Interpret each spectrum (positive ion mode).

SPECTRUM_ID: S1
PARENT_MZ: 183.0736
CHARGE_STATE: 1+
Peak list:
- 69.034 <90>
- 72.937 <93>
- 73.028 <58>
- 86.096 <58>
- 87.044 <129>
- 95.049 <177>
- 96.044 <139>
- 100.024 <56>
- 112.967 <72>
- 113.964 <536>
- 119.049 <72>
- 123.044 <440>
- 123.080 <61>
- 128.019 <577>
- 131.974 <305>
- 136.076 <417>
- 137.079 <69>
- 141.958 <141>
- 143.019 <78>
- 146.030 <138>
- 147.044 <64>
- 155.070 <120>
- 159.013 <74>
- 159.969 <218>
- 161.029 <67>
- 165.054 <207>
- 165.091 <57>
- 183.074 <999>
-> The ion is C6H12N2NaO3+. Another ion of the same compound would help confirm this. Much of the strong signal is not assigned to this ion. RT 19 s.

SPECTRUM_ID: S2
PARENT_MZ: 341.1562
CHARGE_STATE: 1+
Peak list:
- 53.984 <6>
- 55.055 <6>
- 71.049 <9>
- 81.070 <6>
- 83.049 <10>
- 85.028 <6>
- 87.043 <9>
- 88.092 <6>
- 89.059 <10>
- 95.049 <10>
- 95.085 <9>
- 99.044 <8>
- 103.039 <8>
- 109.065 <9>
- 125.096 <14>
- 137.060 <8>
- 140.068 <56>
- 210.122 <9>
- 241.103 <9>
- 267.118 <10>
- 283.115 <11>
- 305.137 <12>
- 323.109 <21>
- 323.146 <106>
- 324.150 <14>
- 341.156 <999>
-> Best ion formula, uncertain: C15H26NaO7+. RT 41 s.
Fragment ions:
  341.156 C15H26NaO7+ precursor
  323.146 C15H24NaO6+
  283.115 C12H20NaO6+
  137.060 C8H9O2+
  109.065 C7H9O+
  103.039 C4H7O3+
  99.044 C5H7O2+
  95.085 C7H11+
  95.049 C6H7O+
  89.059 C4H9O2+
  87.043 C4H7O2+
  85.028 C4H5O2+
  83.049 C5H7O+
  81.070 C6H9+
  71.049 C4H7O+
  55.055 C4H7+

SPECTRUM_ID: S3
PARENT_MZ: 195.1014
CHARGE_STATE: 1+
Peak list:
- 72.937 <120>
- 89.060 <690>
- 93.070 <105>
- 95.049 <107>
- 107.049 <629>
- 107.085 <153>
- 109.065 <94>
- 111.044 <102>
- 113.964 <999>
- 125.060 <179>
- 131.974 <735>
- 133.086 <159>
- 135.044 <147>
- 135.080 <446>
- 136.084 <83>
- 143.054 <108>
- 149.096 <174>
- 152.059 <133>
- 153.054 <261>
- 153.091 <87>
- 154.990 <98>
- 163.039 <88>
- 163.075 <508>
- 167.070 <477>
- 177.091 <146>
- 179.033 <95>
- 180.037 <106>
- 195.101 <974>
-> Likely formula C11H14O3 ([M+H]+, ion C11H15O3+). RT 135 s.
Fragment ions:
  195.101 C11H15O3+ precursor
  177.091 C11H13O2+
  167.070 C9H11O3+
  163.075 C10H11O2+
  153.091 C9H13O2+
  153.054 C8H9O3+
  149.096 C10H13O+
  135.080 C9H11O+
  135.044 C8H7O2+
  125.060 C7H9O2+
  111.044 C6H7O2+
  109.065 C7H9O+
  107.085 C8H11+
  107.049 C7H7O+
  95.049 C6H7O+
  93.070 C7H9+

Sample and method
Source given for the study: built environment
Instrument: Q Exactive
Setting: teaching building
Material: metal surface swab
Extract: 50% ethanol
Method: C18 positive ESI Q Exactive Plus
Surface location: WomensRestroom_DoorHandle
Title: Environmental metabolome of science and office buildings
